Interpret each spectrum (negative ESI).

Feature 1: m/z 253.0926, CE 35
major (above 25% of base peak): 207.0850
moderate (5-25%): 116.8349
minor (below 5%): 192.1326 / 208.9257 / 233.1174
Tentative composition C9H17O8-. Eluted at 23.8 min.

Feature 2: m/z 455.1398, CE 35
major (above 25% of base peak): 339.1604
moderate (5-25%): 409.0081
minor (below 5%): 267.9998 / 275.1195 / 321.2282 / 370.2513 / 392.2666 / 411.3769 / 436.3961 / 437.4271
Formula candidates: C22H23N4O5S- 0.24. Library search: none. Eluted at 24.0 min.

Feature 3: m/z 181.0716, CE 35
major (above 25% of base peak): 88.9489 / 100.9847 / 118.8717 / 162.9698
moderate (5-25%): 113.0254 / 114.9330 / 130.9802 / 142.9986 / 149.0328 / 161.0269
Tentative composition C6H13O6-. Some main peaks are unassigned, so the spectrum may be mixed. Eluted at 24.1 min.

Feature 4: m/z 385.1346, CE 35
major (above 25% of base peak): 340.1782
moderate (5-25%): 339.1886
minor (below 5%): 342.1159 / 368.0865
Tentative composition C14H25O12-. This ion alone may not settle the call. Some main peaks are unassigned, so the spectrum may be mixed. Eluted at 24.2 min.

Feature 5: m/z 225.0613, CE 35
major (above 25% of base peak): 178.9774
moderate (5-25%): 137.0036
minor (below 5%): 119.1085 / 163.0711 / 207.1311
Composition C7H13O8-; not identified further. This scan alone may not settle the call. Some main peaks are unassigned, so the spectrum may be mixed. Eluted at 24.2 min.

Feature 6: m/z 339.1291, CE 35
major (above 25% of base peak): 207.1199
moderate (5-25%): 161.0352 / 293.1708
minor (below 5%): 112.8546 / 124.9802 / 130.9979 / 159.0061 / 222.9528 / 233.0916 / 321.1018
Tentative composition C13H23O10-. This scan alone may not settle the call. Some main peaks are unassigned, so the spectrum may be mixed. Eluted at 24.2 min.

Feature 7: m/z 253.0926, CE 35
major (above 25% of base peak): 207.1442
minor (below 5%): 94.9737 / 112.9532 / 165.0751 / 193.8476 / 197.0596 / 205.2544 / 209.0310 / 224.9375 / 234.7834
Tentative composition C9H17O8-. Some main peaks are unassigned, so the spectrum may be mixed. Eluted at 24.2 min.

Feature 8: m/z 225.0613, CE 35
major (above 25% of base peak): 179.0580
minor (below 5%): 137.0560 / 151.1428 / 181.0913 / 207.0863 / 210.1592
Tentative composition C7H13O8-. The spectrum may be mixed. Eluted at 24.2 min.

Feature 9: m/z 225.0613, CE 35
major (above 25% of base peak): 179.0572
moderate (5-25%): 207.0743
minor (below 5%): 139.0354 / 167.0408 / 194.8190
Composition C7H13O8-; not identified further. This scan alone may not settle the call. Eluted at 24.3 min.

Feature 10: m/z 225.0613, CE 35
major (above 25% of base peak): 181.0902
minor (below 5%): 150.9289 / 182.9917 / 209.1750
Composition C7H13O8-; not identified further. This scan alone may not settle the call. Some main peaks are unassigned, so the spectrum may be mixed. Eluted at 24.3 min.

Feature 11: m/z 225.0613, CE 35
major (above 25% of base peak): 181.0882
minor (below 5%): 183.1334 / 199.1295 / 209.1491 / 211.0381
Tentative composition C7H13O8-. This scan alone may not settle the call. Some main peaks are unassigned, so the spectrum may be mixed. Eluted at 24.4 min.

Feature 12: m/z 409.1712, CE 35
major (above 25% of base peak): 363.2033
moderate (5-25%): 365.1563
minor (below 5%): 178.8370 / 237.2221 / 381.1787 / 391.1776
Tentative composition C17H29O11-. This scan alone may not settle the call. Some main peaks are unassigned, so the spectrum may be mixed. Eluted at 24.5 min.

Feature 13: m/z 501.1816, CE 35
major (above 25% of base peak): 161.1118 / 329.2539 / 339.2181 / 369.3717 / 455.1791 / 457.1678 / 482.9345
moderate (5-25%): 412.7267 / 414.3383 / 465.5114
Tentative composition C19H33O15-. Some main peaks are unassigned, so the spectrum may be mixed. Eluted at 24.5 min.

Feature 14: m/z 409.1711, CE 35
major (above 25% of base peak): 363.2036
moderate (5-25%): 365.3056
Tentative composition C17H29O11-. This scan alone may not settle the call. Some main peaks are unassigned, so the spectrum may be mixed. Eluted at 24.5 min.

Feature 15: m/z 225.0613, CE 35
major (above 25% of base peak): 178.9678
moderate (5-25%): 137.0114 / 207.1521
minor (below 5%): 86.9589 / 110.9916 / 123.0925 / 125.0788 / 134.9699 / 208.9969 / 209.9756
Tentative composition C7H13O8-. Some main peaks are unassigned, so the spectrum may be mixed. Eluted at 24.6 min.

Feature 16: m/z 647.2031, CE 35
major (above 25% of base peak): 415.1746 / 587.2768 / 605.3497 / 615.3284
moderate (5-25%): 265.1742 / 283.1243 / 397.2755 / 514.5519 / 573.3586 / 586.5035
Tentative composition C24H39O20-. This scan alone may not settle the call. Some main peaks are unassigned, so the spectrum may be mixed. Eluted at 24.7 min.

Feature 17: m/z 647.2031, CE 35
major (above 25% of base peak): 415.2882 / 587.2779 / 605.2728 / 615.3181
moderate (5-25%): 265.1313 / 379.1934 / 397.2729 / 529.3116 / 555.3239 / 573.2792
Tentative composition C24H39O20-. This scan alone may not settle the call. Some main peaks are unassigned, so the spectrum may be mixed. Eluted at 24.7 min.

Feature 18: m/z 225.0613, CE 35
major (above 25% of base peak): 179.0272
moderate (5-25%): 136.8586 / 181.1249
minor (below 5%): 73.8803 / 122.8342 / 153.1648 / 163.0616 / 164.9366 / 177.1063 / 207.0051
Tentative composition C7H13O8-. Some main peaks are unassigned, so the spectrum may be mixed. Eluted at 24.7 min.

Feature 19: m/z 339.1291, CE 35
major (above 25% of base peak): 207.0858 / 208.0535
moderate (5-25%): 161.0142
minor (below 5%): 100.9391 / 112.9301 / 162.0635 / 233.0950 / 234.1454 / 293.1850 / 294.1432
Tentative composition C13H23O10-. This scan alone may not settle the call. Eluted at 24.8 min.

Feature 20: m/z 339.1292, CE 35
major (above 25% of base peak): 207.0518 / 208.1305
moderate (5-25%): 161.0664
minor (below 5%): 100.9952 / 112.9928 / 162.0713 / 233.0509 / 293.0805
Tentative composition C13H23O10-. This scan alone may not settle the call. Estimated probability 0.83. Eluted at 24.9 min.
Peaks: 207.0518 = C7H11O7-

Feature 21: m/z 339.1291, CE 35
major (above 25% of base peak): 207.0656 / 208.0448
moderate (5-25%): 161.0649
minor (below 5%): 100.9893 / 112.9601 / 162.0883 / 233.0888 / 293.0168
Tentative composition C13H23O10-. This scan alone may not settle the call. Estimated probability 0.83. Eluted at 24.9 min.
Peaks: 207.0656 = C11H11O4-

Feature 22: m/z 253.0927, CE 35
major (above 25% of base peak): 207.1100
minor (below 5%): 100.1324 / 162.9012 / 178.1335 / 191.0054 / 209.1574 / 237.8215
Tentative composition C9H17O8-. Some main peaks are unassigned, so the spectrum may be mixed. Eluted at 25.0 min.

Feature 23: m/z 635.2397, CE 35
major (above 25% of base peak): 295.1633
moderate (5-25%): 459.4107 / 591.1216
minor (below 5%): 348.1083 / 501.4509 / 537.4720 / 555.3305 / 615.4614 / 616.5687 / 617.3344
Formula candidates: C37H35N2O8- 0.34. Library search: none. Eluted at 25.0 min.

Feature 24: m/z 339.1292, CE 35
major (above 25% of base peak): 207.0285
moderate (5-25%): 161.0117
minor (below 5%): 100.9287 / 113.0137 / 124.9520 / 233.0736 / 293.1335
Tentative composition C13H23O10-. This scan alone may not settle the call. Eluted at 25.0 min.

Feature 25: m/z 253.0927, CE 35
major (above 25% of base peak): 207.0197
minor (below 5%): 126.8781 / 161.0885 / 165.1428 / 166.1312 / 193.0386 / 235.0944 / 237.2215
Tentative composition C9H17O8-. Some main peaks are unassigned, so the spectrum may be mixed. Eluted at 25.0 min.

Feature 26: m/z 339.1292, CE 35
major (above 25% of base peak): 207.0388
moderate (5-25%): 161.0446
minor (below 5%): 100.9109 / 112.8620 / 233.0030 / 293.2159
Tentative composition C13H23O10-. This scan alone may not settle the call. Some main peaks are unassigned, so the spectrum may be mixed. Eluted at 25.0 min.

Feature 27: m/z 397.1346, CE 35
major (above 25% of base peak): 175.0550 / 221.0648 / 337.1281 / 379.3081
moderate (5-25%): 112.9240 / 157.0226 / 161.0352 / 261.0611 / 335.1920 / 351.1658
Tentative composition C15H25O12-. Some main peaks are unassigned, so the spectrum may be mixed. Eluted at 25.2 min.

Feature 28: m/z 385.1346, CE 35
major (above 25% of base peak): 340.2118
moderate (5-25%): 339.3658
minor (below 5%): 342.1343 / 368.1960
Tentative composition C14H25O12-. This ion alone may not settle the call. Some main peaks are unassigned, so the spectrum may be mixed. Eluted at 25.2 min.

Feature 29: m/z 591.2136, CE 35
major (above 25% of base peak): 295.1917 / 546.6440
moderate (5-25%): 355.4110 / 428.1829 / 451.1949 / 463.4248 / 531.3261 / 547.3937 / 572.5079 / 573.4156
Formula candidates: C35H31N2O7- 0.18. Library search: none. Eluted at 25.2 min.

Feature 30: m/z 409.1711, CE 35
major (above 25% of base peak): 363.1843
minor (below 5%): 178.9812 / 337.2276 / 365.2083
Tentative composition C17H29O11-. This scan alone may not settle the call. Some main peaks are unassigned, so the spectrum may be mixed. Eluted at 25.2 min.

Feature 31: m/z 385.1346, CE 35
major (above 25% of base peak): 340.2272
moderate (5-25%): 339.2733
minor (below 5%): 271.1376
Composition C14H25O12-; not identified further. This ion alone may not settle the call. Some main peaks are unassigned, so the spectrum may be mixed. Eluted at 25.2 min.

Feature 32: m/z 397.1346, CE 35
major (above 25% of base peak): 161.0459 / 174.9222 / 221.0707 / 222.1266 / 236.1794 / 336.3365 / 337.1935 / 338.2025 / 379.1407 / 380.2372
Tentative composition C15H25O12-. Some main peaks are unassigned, so the spectrum may be mixed. Eluted at 25.3 min.

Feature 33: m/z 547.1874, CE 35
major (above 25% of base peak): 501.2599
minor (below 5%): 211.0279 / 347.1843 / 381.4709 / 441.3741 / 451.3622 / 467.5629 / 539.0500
Tentative composition C20H35O17-. Some main peaks are unassigned, so the spectrum may be mixed. Eluted at 25.3 min.

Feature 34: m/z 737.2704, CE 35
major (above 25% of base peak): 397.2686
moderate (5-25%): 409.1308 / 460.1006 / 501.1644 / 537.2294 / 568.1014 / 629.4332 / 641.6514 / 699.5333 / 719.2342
Formula candidates: C41H41N2O11- 0.21. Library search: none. Eluted at 25.4 min.

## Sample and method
Listed for the study as a whole: Petroselinum crispum, blank sample
Acquired on: LTQ-FT (Thermo Fisher Scientific)
This injection: organism: Petroselinum crispum; cultivar: Paramount; tissue: shoot
Title: LC-MS analysis of parsley
